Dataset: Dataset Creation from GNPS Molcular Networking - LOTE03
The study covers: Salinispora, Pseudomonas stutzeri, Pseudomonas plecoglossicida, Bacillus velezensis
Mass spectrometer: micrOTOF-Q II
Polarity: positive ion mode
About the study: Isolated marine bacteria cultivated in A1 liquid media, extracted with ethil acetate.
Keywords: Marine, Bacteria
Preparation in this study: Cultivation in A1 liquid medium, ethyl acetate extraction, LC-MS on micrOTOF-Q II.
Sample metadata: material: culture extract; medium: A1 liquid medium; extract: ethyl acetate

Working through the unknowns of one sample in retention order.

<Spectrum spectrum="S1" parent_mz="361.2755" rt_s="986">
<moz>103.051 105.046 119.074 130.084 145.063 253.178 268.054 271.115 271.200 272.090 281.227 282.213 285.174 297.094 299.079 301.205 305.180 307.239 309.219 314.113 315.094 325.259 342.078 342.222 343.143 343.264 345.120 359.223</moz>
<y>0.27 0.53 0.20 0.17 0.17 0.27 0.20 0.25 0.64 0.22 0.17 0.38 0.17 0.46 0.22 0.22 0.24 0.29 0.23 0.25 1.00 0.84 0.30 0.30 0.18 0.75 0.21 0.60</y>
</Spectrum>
Tentative composition C23H37O3+. Some main peaks are unassigned, so the spectrum may be mixed.

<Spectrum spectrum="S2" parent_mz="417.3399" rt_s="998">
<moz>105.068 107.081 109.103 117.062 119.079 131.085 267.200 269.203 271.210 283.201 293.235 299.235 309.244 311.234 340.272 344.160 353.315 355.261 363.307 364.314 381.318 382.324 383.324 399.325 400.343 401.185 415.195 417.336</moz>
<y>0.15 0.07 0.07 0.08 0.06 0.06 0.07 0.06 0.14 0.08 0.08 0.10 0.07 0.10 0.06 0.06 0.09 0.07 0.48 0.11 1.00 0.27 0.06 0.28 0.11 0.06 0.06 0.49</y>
<ion>"" "" "C8H13+" "" "" "C10H11+" "" "" "" "" "" "C21H31O+" "C19H33O3+" "" "" "" "" "C24H35O2+ (loss of C3H10O)" "C27H39+ (loss of 3 H2O)" "" "C27H41O+ (loss of 2 H2O)" "" "" "C27H43O2+ (loss of H2O)" "" "" "" "C27H45O3+ precursor"</ion>
</Spectrum>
Tentative composition C27H45O3+.
Candidates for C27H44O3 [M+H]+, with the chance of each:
  epoxy-7alpha-hydroxycholesterol, CC(CCC1OC1(C)C)C1CCC2C3C(O)C=C4CC(O)CCC4(C)C3CCC12C 16%
  CC(CCCC(C)(C)O)C1CCC2C3=CC=C4CC(O)CC(O)C4(C)C3CCC21C 10%
  something else 74%

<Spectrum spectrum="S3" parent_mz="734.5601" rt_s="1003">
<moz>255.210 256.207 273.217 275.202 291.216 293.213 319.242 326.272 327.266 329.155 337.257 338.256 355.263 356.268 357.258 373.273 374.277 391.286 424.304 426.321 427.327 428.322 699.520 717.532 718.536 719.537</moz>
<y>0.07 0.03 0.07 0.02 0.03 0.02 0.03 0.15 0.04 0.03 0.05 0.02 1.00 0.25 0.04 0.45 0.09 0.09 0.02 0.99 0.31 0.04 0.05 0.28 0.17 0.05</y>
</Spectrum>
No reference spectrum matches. Ranked ion formulas (unconfirmed): C41H77NNaO8+ (100% of fragment height). Losses from the precursor: NH3 to 717.532.

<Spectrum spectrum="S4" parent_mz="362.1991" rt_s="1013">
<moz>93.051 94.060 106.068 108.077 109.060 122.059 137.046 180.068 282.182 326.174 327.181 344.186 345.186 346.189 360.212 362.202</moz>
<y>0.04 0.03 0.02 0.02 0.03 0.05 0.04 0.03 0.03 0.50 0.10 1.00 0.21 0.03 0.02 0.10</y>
<ion>"" "" "" "" "" "" "C4H9O5+" "" "" "" "" "C18H27NNaO4+ (loss of H2O)" "" "" "" ""</ion>
</Spectrum>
Tentative composition C18H29NNaO5+.

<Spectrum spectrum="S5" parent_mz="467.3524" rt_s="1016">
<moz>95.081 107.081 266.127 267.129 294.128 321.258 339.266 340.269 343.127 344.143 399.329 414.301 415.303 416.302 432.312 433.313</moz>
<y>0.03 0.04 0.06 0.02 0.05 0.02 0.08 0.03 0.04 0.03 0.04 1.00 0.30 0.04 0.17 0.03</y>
<ion>"" "" "" "" "" "" "" "" "" "" "" "C26H40NO3+ (loss of 2 H2O + NH3)" "" "" "C26H42NO4+ (loss of H2O + NH3)" ""</ion>
</Spectrum>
Likely formula C26H43NO5 ([M+NH4]+, ion C26H47N2O5+). Class: Steroids and steroid derivatives.
Candidates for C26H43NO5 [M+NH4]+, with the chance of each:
  Glycohyodeoxycholic acid, CC(CCC(=O)NCC(=O)O)C1CCC2C3CC(O)C4CC(O)CCC4(C)C3CCC12C 24%
  glycodeoxycholic acid, CC(CCC(=O)NCC(=O)O)C1CCC2C3CCC4CC(O)CCC4(C)C3CC(O)C12C 23%
  something else 53%

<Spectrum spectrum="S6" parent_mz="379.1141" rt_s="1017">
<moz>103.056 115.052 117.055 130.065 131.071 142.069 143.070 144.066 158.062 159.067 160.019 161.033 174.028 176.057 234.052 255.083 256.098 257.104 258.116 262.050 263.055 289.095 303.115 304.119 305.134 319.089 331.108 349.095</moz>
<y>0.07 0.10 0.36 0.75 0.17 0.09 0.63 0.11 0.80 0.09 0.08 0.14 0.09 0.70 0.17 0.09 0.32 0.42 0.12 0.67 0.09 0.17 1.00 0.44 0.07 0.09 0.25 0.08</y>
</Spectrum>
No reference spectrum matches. No formula scored well. Losses from the precursor: CH4S to 331.108.

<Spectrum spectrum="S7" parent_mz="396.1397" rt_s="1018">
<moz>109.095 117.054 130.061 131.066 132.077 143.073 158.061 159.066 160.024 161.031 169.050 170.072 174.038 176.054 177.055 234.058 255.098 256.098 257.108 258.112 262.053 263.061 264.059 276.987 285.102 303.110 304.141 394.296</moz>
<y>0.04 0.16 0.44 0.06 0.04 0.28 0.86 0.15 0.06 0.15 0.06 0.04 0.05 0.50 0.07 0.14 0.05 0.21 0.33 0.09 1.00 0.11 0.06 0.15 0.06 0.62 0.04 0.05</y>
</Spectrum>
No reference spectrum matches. Ranked ion formulas (unconfirmed): C21H22N3O3S+ (93% of fragment height). By mass alone: 117.054 C5H9O3+.

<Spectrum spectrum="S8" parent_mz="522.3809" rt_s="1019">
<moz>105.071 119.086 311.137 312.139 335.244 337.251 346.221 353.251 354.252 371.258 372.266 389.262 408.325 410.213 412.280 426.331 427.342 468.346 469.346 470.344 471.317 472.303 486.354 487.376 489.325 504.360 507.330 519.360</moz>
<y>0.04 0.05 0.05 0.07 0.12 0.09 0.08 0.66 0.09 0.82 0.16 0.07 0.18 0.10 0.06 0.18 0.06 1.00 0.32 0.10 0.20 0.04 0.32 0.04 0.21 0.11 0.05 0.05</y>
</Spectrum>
Likely formula C30H51NO6 ([M+H]+, ion C30H52NO6+). Some main peaks are unassigned, so the spectrum may be mixed.

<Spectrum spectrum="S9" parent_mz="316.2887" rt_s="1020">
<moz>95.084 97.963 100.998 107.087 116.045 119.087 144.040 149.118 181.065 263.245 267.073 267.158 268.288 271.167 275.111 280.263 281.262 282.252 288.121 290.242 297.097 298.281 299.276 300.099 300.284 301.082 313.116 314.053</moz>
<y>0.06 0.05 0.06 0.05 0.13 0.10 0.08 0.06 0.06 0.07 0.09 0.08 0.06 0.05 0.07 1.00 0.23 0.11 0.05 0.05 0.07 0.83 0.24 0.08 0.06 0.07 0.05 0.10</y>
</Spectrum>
Tentative composition C18H38NO3+. A better scan would help confirm this.

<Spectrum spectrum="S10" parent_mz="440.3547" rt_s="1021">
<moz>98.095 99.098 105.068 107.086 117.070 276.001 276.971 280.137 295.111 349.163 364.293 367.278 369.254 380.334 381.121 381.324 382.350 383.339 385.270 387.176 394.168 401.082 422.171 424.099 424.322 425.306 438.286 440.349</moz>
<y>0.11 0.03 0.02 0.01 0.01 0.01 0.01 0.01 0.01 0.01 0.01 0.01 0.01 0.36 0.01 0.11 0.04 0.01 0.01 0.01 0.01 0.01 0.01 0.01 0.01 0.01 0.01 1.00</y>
<ion>"C6H12N+" "" "" "" "C9H9+" "" "" "" "" "" "" "" "" "C27H42N+ (loss of C2H4O2)" "" "" "C27H44N+ (loss of C2H2O2)" "" "" "" "" "" "" "" "" "" "" "C29H46NO2+ precursor"</ion>
</Spectrum>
Likely formula C29H45NO2 ([M+H]+, ion C29H46NO2+). A better scan would help confirm this.

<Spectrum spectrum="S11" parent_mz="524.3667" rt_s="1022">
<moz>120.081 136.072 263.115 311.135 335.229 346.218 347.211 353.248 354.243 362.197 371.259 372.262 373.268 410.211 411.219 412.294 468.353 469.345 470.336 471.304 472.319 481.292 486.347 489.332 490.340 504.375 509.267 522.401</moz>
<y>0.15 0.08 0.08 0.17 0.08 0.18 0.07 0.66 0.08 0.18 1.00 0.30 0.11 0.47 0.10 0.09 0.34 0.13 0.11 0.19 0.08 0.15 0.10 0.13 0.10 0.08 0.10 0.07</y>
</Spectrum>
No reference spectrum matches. No formula scored well. Losses from the precursor: H2O + NH3 to 489.332, 3 H2O to 470.336.

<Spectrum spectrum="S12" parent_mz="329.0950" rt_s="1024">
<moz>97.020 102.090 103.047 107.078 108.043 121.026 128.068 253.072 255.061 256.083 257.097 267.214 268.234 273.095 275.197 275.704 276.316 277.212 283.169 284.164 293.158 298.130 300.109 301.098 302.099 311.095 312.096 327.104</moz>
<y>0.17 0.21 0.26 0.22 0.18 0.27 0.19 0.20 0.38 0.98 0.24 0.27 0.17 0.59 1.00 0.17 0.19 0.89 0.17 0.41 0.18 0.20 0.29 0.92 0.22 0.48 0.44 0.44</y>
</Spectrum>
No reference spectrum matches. No formula scored well. Losses from the precursor: CO to 301.098.

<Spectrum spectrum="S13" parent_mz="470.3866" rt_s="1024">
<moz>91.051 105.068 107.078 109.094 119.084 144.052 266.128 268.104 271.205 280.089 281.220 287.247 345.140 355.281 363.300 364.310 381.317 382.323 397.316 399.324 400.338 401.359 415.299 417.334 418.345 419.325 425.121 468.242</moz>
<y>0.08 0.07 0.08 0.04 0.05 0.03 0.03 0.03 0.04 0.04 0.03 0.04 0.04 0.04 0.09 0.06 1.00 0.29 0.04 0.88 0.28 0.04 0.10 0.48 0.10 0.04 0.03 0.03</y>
<ion>"" "C8H9+" "" "" "C9H11+" "" "" "" "" "" "" "" "" "C21H39O4+" "" "C19H42NO5+" "C27H41O+ (loss of H11NO4)" "" "" "C27H43O2+ (loss of H9NO3)" "" "" "" "C27H45O3+ (loss of 2 H2O + NH3)" "" "" "" ""</ion>
</Spectrum>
[M+NH4]+ of C27H48O5; a weak lead is 5beta-Bufol, CC(CCCC(C)(O)CO)C1CCC2C3C(O)CC4CC(O)CCC4(C)C3CC(O)C12C or something close to it. Class: Steroids and steroid derivatives.
Candidates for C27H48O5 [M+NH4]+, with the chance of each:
  5beta-Bufol, CC(CCCC(C)(O)CO)C1CCC2C3C(O)CC4CC(O)CCC4(C)C3CC(O)C12C 14%
  5alpha-cholestan-3beta,6alpha,8beta,15alpha,24S-triol, CC(C)C(O)CCC(C)C1CC(O)C2C1(C)CCC1C3(C)CCC(O)CC3C(O)CC12O 6%
  5b-Cholestane-3a,7a,12a,24,25-pentol, CC(CCC(O)C(C)(C)O)C1CCC2C3C(O)CC4CC(O)CCC4(C)C3CC(O)C12C 6%
  5b-Cholestane-3a,7a,12a,23R,25-pentol, CC(CC(O)CC(C)(C)O)C1CCC2C3C(O)CC4CC(O)CCC4(C)C3CC(O)C12C 4%
  CC(C)C(O)CCC(C)C1CC(O)C2C3C(O)C(O)C4CC(O)CCC4(C)C3CCC12C 4%
  something else 66%

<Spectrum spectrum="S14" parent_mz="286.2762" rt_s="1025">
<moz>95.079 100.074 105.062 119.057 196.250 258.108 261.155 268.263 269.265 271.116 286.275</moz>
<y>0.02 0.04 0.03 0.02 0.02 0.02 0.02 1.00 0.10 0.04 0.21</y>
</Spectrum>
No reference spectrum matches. Ranked ion formulas (unconfirmed): C17H36NO2+ (29% of fragment height). If right, neutral C17H35NO2, [M+H]+. Losses from the precursor: H2O to 268.263.

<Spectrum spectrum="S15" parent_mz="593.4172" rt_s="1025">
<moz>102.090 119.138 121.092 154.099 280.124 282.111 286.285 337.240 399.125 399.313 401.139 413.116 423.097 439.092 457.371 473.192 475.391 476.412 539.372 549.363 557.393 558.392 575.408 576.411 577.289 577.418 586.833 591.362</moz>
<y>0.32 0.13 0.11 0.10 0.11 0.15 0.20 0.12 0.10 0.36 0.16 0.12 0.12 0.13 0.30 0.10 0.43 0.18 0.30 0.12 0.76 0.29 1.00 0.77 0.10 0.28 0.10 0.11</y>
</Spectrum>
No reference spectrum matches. Ranked ion formulas (unconfirmed): C33H57N2O7+ (78% of fragment height). Losses from the precursor: H2O to 575.408, 2 H2O to 557.393.

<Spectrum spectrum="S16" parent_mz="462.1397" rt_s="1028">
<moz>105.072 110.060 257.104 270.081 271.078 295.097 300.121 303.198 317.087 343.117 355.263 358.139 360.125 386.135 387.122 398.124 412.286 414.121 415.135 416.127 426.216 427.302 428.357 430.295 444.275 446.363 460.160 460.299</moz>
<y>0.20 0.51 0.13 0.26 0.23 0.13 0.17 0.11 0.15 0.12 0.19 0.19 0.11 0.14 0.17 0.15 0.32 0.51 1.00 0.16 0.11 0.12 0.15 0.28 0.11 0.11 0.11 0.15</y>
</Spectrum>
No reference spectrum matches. Ranked ion formulas (unconfirmed): C26H24NO5S+ (76% of fragment height). Losses from the precursor: CH2O2 + H2O to 398.124.

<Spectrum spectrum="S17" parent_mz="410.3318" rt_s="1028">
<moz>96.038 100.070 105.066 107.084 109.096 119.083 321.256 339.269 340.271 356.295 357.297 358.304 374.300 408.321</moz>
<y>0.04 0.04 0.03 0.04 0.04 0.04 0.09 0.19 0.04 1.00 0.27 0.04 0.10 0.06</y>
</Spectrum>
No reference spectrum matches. Ranked ion formulas (unconfirmed): C24H44NO4+ (52% of fragment height).

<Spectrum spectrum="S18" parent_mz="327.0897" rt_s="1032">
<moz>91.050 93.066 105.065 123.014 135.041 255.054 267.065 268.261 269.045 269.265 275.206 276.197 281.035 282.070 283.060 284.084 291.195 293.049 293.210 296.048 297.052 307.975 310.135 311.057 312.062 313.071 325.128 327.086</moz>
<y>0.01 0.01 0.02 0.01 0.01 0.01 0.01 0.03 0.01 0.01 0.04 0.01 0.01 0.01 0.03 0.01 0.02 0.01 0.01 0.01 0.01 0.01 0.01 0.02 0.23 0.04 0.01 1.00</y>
<ion>"" "" "" "" "" "" "" "" "C15H9O5+ (loss of C3H6O)" "" "" "" "" "" "C16H11O5+ (loss of C2H4O)" "" "" "" "" "" "" "" "" "C17H11O6+ (loss of CH4)" "" "C17H13O6+ (loss of CH2)" "" "C18H15O6+ precursor"</ion>
</Spectrum>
Likely formula C18H14O6 ([M+H]+, ion C18H15O6+). A better scan would help confirm this.

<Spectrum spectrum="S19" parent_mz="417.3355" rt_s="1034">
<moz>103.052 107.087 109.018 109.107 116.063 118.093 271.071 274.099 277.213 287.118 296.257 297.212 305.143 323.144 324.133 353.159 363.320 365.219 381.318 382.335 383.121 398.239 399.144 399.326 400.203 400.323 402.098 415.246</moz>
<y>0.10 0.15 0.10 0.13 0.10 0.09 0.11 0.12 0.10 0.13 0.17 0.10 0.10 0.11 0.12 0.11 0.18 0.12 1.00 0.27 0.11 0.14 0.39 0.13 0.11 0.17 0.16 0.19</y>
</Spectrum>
Tentative composition C27H45O3+. Some main peaks are unassigned, so the spectrum may be mixed.
